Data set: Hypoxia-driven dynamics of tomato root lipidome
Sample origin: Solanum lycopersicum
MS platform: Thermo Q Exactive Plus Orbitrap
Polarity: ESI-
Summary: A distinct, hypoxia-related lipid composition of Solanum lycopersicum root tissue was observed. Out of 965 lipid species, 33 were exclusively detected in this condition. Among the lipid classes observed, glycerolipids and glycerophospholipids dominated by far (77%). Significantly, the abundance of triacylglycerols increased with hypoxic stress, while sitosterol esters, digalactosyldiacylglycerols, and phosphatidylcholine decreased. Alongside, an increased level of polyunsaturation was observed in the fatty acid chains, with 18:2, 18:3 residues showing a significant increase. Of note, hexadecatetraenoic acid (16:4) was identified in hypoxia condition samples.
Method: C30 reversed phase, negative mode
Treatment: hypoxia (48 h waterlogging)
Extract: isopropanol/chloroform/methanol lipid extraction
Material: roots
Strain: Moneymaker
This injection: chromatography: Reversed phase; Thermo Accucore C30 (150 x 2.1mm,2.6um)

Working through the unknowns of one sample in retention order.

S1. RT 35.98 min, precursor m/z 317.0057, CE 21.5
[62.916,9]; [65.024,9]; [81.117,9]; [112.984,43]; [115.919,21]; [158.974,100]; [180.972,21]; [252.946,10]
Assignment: Reads as inorganic or metal-containing ion.

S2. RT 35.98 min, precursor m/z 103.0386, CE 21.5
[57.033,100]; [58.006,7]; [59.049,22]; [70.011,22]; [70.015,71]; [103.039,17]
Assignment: Neutral losses: CO2 to 59.049, CH2O2 to 57.033. No confident formula. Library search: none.

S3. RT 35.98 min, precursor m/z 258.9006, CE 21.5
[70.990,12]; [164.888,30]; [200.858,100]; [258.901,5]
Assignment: Reads as inorganic or metal-containing ion. This scan alone may not settle the call.

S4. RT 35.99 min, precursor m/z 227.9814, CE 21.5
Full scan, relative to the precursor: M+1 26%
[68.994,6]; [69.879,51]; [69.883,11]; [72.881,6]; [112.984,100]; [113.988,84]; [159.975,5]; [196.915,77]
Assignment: Reads as inorganic or metal-containing ion.

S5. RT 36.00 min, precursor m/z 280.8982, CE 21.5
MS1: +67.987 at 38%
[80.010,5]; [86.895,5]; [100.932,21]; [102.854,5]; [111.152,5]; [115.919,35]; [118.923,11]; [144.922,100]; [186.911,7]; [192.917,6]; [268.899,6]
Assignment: Reads as inorganic or metal-containing ion.

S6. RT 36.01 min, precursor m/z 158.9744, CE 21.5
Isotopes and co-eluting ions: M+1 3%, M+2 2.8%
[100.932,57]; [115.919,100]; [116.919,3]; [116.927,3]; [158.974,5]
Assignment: Reads as inorganic or metal-containing ion.

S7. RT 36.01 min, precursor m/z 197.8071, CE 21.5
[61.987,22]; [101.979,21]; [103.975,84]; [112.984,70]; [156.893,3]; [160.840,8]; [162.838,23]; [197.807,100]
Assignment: Reads as inorganic or metal-containing ion. The spectrum may be mixed.

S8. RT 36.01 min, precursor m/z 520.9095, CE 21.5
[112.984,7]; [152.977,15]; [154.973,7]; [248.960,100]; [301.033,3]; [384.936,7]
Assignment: Reads as inorganic or metal-containing ion.
